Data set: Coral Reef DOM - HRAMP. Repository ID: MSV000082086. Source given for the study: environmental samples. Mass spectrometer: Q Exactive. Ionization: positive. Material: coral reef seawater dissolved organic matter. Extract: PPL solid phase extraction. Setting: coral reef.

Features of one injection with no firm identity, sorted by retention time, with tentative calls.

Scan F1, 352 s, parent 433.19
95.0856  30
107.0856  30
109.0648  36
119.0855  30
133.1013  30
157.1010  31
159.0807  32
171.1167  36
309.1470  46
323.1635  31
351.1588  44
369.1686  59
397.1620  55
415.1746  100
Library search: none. Formula: undetermined. Low-mass fragments fit 171.1167 C13H15+, 157.1010 C12H13+, 133.1013 C10H13+, 119.0855 C9H11+, 109.0648 C7H9O+, 107.0856 C8H11+, 95.0856 C7H11+.

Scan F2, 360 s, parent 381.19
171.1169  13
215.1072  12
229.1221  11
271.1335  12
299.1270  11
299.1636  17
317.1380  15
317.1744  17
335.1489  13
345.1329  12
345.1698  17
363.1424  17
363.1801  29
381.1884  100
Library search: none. Formula: undetermined. Low-mass fragments fit 171.1169 C13H15+.

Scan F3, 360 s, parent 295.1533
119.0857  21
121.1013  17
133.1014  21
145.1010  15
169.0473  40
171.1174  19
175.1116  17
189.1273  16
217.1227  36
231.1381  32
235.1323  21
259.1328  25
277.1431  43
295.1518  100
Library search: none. Formula: undetermined. Low-mass fragments fit 171.1174 C13H15+, 145.1010 C11H13+, 133.1014 C10H13+, 121.1013 C9H13+, 119.0857 C9H11+.

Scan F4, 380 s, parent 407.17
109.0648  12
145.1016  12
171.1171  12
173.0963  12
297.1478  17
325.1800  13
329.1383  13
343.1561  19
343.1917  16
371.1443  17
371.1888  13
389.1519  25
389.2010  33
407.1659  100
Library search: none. Formula: undetermined. Low-mass fragments fit 171.1171 C13H15+, 145.1016 C11H13+, 109.0648 C7H9O+.

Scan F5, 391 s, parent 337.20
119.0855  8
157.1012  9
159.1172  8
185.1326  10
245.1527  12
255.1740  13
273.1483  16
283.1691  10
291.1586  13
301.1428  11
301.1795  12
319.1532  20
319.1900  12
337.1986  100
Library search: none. Formula: undetermined. Low-mass fragments fit 159.1172 C12H15+, 157.1012 C12H13+, 119.0855 C9H11+.

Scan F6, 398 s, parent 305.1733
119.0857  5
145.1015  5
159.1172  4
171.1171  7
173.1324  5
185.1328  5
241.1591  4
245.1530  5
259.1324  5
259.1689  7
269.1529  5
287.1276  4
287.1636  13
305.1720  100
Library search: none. Formula: undetermined. Low-mass fragments fit 173.1324 C13H17+, 171.1171 C13H15+, 159.1172 C12H15+, 145.1015 C11H13+, 119.0857 C9H11+.

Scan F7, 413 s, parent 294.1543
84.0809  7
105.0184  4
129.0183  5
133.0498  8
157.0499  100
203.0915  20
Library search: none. Formula: undetermined. Low-mass fragments fit 133.0498 C5H9O4+, 84.0809 C5H10N+.

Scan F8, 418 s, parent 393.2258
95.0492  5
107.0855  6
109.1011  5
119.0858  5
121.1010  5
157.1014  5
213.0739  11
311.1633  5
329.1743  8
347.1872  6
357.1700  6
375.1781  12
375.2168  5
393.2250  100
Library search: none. Formula: undetermined. Low-mass fragments fit 157.1014 C12H13+, 121.1010 C9H13+, 119.0858 C9H11+, 109.1011 C8H13+, 107.0855 C8H11+, 95.0492 C6H7O+.

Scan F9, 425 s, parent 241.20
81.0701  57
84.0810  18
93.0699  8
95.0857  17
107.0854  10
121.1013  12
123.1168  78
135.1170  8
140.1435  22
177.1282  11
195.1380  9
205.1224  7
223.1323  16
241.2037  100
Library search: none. Formula: undetermined. Low-mass fragments fit 123.1168 C9H15+, 95.0857 C7H11+, 81.0701 C6H9+.

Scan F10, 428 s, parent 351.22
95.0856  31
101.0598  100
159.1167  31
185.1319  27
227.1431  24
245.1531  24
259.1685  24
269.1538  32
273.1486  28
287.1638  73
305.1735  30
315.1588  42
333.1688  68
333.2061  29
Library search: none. Formula: undetermined. Low-mass fragments fit 159.1167 C12H15+, 101.0598 C5H9O2+, 95.0856 C7H11+.

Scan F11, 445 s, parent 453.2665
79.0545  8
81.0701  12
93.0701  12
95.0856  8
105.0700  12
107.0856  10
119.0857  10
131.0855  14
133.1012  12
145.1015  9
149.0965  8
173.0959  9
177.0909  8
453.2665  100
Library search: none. Formula: undetermined. Low-mass fragments fit 149.0965 C10H13O+, 145.1015 C11H13+, 133.1012 C10H13+, 131.0855 C10H11+, 119.0857 C9H11+, 107.0856 C8H11+, 105.0700 C8H9+, 95.0856 C7H11+, 93.0701 C7H9+, 81.0701 C6H9+, 79.0545 C6H7+.

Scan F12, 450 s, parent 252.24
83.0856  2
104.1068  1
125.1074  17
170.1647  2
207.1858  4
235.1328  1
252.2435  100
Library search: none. Formula: undetermined.

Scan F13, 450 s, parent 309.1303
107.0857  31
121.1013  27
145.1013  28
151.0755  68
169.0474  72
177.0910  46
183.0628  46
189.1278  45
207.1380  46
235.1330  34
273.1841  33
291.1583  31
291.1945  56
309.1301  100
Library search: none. Formula: undetermined. Low-mass fragments fit 145.1013 C11H13+, 121.1013 C9H13+, 107.0857 C8H11+.

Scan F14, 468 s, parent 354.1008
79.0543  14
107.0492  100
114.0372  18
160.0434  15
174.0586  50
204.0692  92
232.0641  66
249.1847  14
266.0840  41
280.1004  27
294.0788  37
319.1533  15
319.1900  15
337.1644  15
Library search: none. Formula: undetermined. Low-mass fragments fit 107.0492 C7H7O+, 79.0543 C6H7+.

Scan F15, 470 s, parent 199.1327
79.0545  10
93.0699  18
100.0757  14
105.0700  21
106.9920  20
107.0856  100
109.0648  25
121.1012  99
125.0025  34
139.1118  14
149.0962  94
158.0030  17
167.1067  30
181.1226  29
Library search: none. Formula: undetermined. Low-mass fragments fit 139.1118 C9H15O+, 121.1012 C9H13+, 109.0648 C7H9O+, 107.0856 C8H11+, 93.0699 C7H9+, 79.0545 C6H7+.
